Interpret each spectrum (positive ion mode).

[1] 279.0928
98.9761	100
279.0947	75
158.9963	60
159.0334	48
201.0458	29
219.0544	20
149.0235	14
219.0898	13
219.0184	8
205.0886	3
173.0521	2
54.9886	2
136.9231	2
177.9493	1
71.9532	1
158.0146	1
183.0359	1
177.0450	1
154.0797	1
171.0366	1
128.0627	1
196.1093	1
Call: Composition C18H16OP+; not identified further. Some main peaks are unassigned, so the spectrum may be mixed. RT = 18.0 min

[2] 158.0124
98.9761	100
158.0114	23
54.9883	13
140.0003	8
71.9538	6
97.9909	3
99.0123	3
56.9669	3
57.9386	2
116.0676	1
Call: Likely inorganic or metal-containing ion. Confidence 0.80. RT = 18.7 min

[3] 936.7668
901.7267	100 <C59H97O6+>
575.5012	88 <C37H67O4+>
601.5149	17
599.5013	13 <C39H67O4+>
621.4856	10 <C41H65O4+>
645.4837	6
309.2199	5 <C22H29O+>
619.4714	5 <C41H63O4+>
623.4966	5
919.7401	4 <C59H99O7+>
615.4987	4 <C39H67O5+>
573.4822	4
639.4895	3
878.6935	3
597.4886	2
883.7153	2
283.2056	2
617.5037	2
339.2895	2
291.2074	2
337.2744	2
603.5328	2
313.2711	2
647.5005	1
285.2201	1
933.7300	1
619.5157	1
637.4710	1
Call: Ion formula probably C59H102NO7+. RT = 9.0 min

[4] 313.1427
149.0238	100 <C8H5O3+>
91.0557	74
313.1460	30 <C19H21O4+ (precursor)>
205.0861	26 <C12H13O3+>
239.0647	4
164.9212	3
271.1417	3
88.1158	2
296.2032	2
100.1141	2
253.1486	2
250.9577	2
65.0430	1
127.0859	1
Call: Likely Benzyl butyl phthalate, CCCCOC(=O)c1ccccc1C(=O)OCc1ccccc1 or a close isomer (C19H20O4, [M+H]+). Class: Benzene and substituted derivatives. A better scan would help confirm this. Confidence 0.80. RT = 17.9 min.
Candidates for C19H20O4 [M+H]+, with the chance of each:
  Benzyl butyl phthalate, CCCCOC(=O)c1ccccc1C(=O)OCc1ccccc1: 80%
  something else: 20%

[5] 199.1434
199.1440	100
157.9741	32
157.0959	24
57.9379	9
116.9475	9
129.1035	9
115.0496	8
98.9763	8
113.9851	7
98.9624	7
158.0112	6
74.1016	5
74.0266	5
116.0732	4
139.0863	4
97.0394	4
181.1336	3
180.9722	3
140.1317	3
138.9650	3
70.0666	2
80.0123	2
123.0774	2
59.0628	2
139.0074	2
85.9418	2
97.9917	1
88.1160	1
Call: Ion formula probably C10H19N2O2+. A better scan would help confirm this. RT = 17.9 min

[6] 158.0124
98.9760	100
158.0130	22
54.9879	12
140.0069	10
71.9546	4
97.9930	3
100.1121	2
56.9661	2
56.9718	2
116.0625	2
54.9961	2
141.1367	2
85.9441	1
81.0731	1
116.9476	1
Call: Likely inorganic or metal-containing ion. Confidence 0.80. RT = 18.1 min

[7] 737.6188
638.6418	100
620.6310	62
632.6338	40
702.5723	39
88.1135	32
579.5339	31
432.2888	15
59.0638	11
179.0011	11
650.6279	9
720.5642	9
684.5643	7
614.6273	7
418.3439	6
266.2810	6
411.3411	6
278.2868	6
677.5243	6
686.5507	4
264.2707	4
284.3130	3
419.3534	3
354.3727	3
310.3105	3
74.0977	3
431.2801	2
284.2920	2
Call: Ion formula probably C47H81N2O4+. Another ion of the same compound would help confirm this. RT = 8.7 min

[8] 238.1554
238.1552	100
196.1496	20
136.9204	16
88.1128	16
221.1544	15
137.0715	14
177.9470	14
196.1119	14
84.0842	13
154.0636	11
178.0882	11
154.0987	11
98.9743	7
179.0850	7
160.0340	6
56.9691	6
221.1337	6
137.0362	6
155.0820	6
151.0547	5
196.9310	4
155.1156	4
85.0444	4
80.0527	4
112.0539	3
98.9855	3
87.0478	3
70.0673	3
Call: Ion formula probably C12H20N3O2+. Another ion of the same compound would help confirm this. RT = 18.0 min

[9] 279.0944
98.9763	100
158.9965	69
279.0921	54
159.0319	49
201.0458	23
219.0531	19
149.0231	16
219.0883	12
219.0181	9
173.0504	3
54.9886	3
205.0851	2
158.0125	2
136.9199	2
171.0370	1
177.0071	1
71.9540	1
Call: Composition C18H16OP+; not identified further. Some main peaks are unassigned, so the spectrum may be mixed. RT = 18.2 min

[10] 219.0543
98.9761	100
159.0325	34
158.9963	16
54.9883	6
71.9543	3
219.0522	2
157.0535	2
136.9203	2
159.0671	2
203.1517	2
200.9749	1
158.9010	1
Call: Likely metal adduct ion. Confidence 0.60. RT = 18.0 min

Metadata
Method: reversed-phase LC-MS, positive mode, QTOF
Run type: pooled QC
Project: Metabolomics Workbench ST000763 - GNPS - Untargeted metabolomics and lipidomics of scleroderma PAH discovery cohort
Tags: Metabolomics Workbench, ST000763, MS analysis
